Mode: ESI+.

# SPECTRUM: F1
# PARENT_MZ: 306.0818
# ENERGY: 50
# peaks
56.049, Intensität 18 (C3H6N+); 60.056, Intensität 20; 61.011, Intensität 8
70.065, Intensität 100 (C4H8N+); 84.044, Intensität 6 (C4H6NO+); 104.053, Intensität 15
112.087, Intensität 8; 116.071, Intensität 8 (C5H10NO2+); 158.092, Intensität 6
175.119, Intensität 25; 289.132, Intensität 7
-> Ion C11H16NO9+, likely [M+H]+ of C11H15NO9; structure open. Likely class: Carboxylic acids and derivatives. This scan alone may not settle the call. The spectrum may be mixed. Retention time: 11.8 min.

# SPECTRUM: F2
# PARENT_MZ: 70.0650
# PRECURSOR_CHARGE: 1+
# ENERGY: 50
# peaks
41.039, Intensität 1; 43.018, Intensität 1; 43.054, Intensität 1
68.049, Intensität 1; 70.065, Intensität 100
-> The ion is C4H8N+. Possibly formed in the source. Retention time: 11.8 min.

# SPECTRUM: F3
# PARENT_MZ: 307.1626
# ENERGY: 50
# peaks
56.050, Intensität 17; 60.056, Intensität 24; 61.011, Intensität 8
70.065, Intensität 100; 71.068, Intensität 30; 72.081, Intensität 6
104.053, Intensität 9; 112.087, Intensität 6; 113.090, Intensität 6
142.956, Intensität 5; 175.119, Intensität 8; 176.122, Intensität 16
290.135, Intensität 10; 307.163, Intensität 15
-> Ion C11H24N5O3S+, likely [M+H]+ of C11H23N5O3S; structure open. Likely class: Carboxylic acids and derivatives. The selected precursor is its M+1 isotope peak. Retention time: 11.8 min.

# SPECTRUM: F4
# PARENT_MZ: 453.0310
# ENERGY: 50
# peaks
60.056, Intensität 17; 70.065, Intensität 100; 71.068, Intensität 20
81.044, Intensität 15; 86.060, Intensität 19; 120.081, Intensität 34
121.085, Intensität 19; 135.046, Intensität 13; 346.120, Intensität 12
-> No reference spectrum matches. Formula: undetermined. Small ions: 120.081 C8H10N+, 86.060 C4H8NO+, 81.044 C4H5N2+, 70.065 C4H8N+. Possible markers: 120.081 (phenylalanine immonium), 70.065 (proline immonium). Retention time: 11.8 min.

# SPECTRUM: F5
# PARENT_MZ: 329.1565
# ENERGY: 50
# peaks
70.065, Intensität 76 (C4H8N+); 125.071, Intensität 42 (C6H9N2O+); 153.066, Intensität 100 (C7H9N2O2+)
195.076, Intensität 68 (C9H11N2O3+); 329.158, Intensität 28 (precursor)
-> Ion C12H21N6O5+, likely [M+H]+ of C12H20N6O5; structure open. Retention time: 11.8 min.
Chance of each structure for C12H20N6O5 [M+H]+: NC(N)=NCCCC1NC(=O)C(CC(=O)NCC(=O)O)NC1=O (in silico), p=14% | other, p=86%

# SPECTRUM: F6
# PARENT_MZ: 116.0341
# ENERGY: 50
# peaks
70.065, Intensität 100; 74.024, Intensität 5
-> The ion is C4H6NO3+. Another ion of the same compound would help confirm this. Much of the strong signal is not assigned to this ion. The spectrum may be mixed. Retention time: 11.8 min.

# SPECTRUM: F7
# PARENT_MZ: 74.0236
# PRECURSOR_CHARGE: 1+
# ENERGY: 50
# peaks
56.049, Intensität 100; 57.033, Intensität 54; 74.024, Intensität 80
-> The ion is C2H4NO2+. Possibly formed in the source. Retention time: 11.8 min.

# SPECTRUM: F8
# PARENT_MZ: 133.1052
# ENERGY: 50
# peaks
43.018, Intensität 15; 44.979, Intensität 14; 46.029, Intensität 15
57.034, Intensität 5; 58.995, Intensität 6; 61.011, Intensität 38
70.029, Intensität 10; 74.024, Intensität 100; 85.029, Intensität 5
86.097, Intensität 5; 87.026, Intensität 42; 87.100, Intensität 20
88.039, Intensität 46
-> Ion C6H14NO2+, likely [M+H]+ of C6H13NO2; structure open. The selected precursor is its M+1 isotope peak. Retention time: 11.8 min.

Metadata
Acquired on: Thermo Orbitrap Exploris 240
Sample: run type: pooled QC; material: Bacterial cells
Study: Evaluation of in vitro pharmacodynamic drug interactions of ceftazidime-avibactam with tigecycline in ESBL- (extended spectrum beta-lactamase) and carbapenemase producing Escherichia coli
